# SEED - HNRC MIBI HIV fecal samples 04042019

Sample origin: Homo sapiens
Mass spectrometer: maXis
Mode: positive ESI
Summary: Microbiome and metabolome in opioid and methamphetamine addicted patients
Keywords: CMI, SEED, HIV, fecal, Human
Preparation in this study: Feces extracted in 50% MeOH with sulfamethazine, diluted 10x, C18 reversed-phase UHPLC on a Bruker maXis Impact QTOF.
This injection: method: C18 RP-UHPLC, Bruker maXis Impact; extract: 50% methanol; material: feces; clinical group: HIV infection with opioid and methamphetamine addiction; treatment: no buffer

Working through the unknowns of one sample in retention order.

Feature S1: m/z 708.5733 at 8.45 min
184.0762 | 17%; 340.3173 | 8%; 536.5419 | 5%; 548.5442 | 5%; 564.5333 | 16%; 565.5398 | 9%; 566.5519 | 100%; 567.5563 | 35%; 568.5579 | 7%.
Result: Ion formula probably C42H78NO7+.

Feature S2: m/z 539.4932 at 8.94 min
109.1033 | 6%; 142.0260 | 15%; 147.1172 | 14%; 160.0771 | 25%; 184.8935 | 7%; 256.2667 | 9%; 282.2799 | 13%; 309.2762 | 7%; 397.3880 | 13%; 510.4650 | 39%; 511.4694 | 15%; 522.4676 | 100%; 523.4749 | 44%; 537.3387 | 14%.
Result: Candidate ion formulas, none certain: C31H63N4O3+, score 0.45. Losses from the precursor: NH3 to 522.4676. Fragments with one fitting formula: 109.1033 C8H13+.

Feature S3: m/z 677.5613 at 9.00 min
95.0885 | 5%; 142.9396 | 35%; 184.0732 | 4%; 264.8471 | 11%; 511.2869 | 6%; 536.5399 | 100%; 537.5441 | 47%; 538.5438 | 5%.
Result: Likely the lipid PE-Cer 35:0;O2 (C37H77N2O6P, [M+H]+).

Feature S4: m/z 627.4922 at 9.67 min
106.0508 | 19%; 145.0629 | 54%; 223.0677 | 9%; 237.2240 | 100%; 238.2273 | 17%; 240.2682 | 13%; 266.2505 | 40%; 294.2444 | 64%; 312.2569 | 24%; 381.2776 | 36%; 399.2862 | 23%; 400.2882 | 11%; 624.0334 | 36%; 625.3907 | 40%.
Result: Ion C35H67N2O7+, likely [M+H]+ of C35H66N2O7; structure open. Class: Carboxylic acids and derivatives.
Ranked candidates for C35H66N2O7 [M+H]+: 0.16 NAGlySer 14:0/16:0, CCCCCCCCCCCCCC(=O)OC(CCCCCCCC)CCCCCCC(=O)NCC(=O)NC(CO)C(=O)O; 0.09 CCCCCCCCCCCCCC(=O)OC(CCCCCCCCCCCCC)CC(=O)NCC(=O)NC(CO)C(=O)O (in silico); 0.06 CC(C)CCCCCCCCCCC(=O)OC(CCCCCCCCCCC(C)C)CC(=O)NCC(=O)NC(CO)C(=O)O (in silico); 0.69 something else

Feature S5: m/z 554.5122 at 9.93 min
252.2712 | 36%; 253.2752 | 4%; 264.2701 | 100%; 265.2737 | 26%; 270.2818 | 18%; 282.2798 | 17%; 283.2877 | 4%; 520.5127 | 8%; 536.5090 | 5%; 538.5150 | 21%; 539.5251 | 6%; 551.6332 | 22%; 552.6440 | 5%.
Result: Ion C34H68NO4+, likely [M+H]+ of C34H67NO4; structure open. This scan alone may not settle the call.

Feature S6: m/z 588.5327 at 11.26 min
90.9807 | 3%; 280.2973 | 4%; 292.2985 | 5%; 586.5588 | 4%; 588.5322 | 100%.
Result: A weak lead: Cer 36:1;O2, C36H71NO3, [M+Na]+. This ion alone may not settle the call.

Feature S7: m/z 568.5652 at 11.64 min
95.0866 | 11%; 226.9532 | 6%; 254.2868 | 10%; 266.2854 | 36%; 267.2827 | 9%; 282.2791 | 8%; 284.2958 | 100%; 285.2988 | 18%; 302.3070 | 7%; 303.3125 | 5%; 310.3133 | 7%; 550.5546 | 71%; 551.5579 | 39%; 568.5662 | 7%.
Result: Likely the lipid Cer 36:0;O2 (C36H73NO3, [M+H]+).
